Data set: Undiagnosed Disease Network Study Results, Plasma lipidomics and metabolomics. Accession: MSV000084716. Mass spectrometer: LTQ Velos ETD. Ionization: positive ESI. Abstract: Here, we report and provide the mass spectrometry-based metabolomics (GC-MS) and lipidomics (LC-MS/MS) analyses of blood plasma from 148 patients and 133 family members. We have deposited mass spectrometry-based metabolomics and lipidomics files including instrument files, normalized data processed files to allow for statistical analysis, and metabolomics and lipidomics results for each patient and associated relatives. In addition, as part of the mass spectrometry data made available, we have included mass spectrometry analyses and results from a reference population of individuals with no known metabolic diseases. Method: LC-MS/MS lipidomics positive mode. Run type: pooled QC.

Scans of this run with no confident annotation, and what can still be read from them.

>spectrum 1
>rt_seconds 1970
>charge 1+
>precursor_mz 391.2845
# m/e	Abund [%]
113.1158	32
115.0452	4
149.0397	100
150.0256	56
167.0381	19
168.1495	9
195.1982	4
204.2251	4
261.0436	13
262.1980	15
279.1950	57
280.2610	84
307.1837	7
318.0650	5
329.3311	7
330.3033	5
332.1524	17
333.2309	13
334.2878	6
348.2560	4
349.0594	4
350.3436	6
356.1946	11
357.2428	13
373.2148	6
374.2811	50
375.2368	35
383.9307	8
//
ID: Best ion formula, uncertain: C24H39O4+.

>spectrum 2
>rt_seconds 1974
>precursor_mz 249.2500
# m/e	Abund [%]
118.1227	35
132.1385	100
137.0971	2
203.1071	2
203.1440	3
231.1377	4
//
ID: No confident match or formula.

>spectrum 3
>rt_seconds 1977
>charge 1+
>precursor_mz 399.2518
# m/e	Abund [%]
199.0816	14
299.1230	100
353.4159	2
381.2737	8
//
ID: Composition C18H40O7P+; not identified further. This scan alone may not settle the call.
